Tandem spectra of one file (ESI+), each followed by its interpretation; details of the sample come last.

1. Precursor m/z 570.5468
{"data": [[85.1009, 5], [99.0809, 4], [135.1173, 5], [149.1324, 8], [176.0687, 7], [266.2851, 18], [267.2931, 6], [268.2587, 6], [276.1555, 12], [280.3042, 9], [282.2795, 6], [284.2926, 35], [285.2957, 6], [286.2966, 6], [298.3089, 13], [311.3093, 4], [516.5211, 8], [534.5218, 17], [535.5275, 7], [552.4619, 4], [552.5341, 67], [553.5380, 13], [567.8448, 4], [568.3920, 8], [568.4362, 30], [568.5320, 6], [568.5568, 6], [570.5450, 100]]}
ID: Ion formula C35H72NO4+; adduct and structure open. A better scan would help confirm this. Retention 580 s.

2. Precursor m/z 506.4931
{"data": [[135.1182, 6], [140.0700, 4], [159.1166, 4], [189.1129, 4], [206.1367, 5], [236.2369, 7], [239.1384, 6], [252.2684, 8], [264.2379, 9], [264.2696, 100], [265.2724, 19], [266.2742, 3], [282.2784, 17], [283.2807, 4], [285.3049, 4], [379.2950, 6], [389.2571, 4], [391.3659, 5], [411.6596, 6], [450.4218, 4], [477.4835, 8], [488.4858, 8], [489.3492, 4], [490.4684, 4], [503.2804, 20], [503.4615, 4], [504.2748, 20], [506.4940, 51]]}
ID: Ion formula C33H64NO2+; adduct and structure open. Retention 572 s.

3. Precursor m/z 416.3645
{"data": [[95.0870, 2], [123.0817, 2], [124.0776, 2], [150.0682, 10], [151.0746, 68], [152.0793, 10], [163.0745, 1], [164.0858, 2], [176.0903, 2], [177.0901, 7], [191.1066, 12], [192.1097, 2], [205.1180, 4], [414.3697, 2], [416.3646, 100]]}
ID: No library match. Formula candidates: C24H51NO2P+, score 0.20. Retention 567 s.

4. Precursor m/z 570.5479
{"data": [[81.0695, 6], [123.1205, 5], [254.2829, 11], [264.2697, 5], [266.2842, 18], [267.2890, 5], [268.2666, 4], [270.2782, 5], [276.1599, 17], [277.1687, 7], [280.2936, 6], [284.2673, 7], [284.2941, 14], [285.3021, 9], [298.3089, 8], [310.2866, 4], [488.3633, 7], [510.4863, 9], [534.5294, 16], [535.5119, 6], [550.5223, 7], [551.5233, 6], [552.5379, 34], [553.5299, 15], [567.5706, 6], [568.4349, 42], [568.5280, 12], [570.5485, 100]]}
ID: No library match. Formula: undetermined. Losses from the precursor: H2O to 552.5379, H2O + NH3 to 535.5119. Low-mass fragments fit 81.0695 C6H9+. Retention 573 s.

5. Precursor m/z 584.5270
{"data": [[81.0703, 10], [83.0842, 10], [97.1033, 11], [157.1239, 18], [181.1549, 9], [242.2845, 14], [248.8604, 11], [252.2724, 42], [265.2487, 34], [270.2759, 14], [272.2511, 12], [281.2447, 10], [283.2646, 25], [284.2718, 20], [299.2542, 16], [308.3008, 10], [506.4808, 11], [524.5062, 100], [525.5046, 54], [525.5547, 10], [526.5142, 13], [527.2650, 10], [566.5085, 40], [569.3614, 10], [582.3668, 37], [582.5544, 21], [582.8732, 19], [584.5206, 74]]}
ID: Ion formula probably C35H70NO5+. A better scan would help confirm this. Retention 575 s.

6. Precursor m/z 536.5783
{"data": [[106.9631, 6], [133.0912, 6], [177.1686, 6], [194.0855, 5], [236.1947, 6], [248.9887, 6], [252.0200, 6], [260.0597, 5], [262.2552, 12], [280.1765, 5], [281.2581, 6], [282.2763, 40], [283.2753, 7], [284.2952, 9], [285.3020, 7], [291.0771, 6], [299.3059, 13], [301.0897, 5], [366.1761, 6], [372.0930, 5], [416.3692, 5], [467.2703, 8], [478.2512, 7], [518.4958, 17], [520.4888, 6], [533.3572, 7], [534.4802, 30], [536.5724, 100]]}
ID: Ion formula probably C36H74NO+. A better scan would help confirm this. Retention 566 s.

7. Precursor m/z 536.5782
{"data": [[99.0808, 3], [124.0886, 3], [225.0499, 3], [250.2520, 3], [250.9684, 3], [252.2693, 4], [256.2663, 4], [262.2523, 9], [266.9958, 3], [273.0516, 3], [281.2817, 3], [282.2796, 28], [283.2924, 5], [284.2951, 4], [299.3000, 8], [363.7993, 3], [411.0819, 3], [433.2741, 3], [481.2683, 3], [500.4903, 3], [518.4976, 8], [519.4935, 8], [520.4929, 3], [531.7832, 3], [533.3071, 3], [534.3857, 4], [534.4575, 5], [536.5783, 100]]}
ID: Ion formula probably C36H74NO+. A better scan would help confirm this. Retention 568 s.

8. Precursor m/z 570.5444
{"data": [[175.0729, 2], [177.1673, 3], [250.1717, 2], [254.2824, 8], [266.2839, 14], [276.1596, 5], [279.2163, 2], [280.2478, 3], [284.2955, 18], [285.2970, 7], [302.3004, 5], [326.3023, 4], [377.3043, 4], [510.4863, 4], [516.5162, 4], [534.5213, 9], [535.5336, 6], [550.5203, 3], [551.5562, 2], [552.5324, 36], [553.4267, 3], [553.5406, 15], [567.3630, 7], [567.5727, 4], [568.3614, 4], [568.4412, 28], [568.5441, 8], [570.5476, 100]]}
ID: Probably Cer 35:0;O3, C35H71NO4, as [M+H]+. Retention 574 s.
Fragment ions: m/z 570.5476 precursor | m/z 552.5324 C35H70NO3+ (H2O lost) | m/z 534.5213 C35H68NO2+ (2 H2O lost) | m/z 510.4863 C32H64NO3+ (C3H8O lost) | m/z 284.2955 C18H38NO+ | m/z 266.2839 C18H36N+

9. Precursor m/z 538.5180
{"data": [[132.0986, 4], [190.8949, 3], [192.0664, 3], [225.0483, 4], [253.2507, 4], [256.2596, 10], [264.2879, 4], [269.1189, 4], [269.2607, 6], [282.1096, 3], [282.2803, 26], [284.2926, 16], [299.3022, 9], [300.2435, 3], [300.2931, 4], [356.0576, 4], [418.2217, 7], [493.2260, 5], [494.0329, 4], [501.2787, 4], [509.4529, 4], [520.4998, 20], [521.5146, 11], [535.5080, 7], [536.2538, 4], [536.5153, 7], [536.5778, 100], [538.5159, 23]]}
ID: Ion formula probably C34H68NO3+. Retention 576 s.

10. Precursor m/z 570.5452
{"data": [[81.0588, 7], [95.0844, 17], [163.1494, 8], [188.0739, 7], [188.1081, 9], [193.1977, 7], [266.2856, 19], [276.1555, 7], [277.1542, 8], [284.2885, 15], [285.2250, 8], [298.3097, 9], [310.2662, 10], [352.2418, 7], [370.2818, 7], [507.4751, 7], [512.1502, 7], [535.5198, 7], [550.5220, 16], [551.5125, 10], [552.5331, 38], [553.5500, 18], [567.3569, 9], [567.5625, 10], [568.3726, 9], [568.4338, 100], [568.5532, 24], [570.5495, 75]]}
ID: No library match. Formula: undetermined. Losses from the precursor: H2O to 552.5331. Retention 573 s.

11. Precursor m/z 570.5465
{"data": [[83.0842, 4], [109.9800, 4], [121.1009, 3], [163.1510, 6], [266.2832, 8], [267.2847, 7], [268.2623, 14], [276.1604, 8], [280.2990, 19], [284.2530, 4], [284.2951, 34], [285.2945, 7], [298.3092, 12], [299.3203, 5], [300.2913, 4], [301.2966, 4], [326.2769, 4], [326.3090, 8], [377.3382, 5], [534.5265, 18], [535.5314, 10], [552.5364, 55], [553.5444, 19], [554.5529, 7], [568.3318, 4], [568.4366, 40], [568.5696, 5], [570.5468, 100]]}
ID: Probably Cer 35:0;O3, C35H71NO4, as [M+H]+. Retention 579 s.
Fragment ions: m/z 570.5468 precursor | m/z 552.5364 C35H70NO3+ (H2O lost) | m/z 298.3092 C19H40NO+ | m/z 284.2951 C18H38NO+ | m/z 280.2990 C19H38N+ | m/z 268.2623 C17H34NO+ | m/z 266.2832 C18H36N+ | m/z 121.1009 C9H13+

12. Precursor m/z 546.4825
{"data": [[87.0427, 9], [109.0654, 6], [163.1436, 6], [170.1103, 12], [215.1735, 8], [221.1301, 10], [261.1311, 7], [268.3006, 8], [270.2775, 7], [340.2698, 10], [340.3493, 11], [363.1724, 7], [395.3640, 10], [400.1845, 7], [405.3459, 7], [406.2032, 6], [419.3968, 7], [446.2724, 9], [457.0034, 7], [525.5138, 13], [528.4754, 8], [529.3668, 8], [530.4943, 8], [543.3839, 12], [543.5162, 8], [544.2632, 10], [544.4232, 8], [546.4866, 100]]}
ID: Ion formula probably C33H65NNaO3+. Another ion of the same compound would help confirm this. Retention 572 s.

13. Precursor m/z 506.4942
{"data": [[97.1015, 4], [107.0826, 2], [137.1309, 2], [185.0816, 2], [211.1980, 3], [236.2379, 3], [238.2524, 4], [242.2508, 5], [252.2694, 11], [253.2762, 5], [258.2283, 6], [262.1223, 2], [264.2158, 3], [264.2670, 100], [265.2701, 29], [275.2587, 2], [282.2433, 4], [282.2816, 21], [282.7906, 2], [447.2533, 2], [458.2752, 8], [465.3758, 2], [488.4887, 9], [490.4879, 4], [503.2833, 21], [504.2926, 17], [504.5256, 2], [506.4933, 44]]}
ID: Ion formula C33H64NO2+; adduct and structure open. Likely class: Sphingolipids. A better scan would help confirm this. Retention 571 s.
Fragment ions: m/z 506.4933 precursor | m/z 264.2670 C18H34N+

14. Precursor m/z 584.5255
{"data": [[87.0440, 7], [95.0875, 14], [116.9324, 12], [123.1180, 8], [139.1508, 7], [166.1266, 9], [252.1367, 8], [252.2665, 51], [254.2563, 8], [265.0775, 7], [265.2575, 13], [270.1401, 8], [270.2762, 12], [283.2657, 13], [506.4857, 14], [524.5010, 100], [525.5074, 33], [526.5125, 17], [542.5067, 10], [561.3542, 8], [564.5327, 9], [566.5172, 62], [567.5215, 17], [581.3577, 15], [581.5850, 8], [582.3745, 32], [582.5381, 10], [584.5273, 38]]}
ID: Ion formula probably C35H70NO5+. Retention 577 s.

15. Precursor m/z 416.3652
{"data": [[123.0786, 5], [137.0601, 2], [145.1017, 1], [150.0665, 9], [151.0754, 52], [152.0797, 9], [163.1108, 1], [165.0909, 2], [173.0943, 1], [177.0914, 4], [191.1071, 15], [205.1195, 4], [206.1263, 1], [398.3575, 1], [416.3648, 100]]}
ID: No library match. Formula candidates: C24H51NO2P+, score 0.18. Low-mass fragments fit 151.0754 C9H11O2+. Retention 566 s.

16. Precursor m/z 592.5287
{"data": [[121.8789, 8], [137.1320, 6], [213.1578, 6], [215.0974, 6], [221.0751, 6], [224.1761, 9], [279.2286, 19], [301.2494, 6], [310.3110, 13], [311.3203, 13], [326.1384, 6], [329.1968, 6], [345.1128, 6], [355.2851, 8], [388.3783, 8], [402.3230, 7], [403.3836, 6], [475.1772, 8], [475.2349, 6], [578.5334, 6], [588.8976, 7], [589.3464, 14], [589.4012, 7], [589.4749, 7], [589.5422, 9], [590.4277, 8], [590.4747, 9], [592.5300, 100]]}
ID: Ion formula probably C37H70NO4+. A better scan would help confirm this. Retention 580 s.

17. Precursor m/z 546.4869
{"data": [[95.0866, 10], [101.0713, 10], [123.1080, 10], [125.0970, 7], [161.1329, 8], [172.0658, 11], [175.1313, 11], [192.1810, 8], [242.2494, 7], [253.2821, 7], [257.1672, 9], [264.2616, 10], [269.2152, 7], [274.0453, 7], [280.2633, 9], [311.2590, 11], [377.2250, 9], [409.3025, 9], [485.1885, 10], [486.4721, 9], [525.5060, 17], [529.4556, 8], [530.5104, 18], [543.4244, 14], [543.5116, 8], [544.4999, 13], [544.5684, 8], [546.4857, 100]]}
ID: Ion formula probably C33H65NNaO3+. Another ion of the same compound would help confirm this. Retention 571 s.

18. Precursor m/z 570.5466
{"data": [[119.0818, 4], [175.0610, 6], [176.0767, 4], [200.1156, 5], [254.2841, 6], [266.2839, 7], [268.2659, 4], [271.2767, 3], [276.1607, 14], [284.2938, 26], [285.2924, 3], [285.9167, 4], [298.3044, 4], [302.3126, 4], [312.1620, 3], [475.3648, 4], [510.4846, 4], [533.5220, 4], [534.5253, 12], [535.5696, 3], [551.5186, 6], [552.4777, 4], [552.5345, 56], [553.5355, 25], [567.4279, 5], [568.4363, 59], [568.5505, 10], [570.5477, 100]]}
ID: Ion formula probably C35H72NO4+. Retention 575 s.
Fragment ions: m/z 570.5477 precursor | m/z 552.5345 C35H70NO3+ (H2O lost) | m/z 534.5253 C35H68NO2+ (2 H2O lost) | m/z 284.2938 C18H38NO+ | m/z 266.2839 C18H36N+ | m/z 254.2841 C17H36N+

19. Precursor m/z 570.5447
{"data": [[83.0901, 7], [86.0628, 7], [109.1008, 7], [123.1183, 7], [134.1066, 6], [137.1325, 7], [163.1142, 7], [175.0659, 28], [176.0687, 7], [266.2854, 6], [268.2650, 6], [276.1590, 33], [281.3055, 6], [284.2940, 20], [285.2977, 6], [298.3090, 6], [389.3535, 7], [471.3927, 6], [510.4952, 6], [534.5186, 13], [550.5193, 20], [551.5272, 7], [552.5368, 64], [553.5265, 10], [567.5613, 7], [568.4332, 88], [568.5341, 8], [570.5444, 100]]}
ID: Ion C35H72NO4+, likely [M+H]+ of C35H71NO4; structure open. Retention 576 s.

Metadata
Source: Homo sapiens
Instrument: maXis
Study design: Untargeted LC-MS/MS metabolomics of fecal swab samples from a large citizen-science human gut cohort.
Material: feces
Extract: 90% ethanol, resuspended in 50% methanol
Clinical group: unhealthy (not otherwise specified)
Study: AmericanGut3K dataset
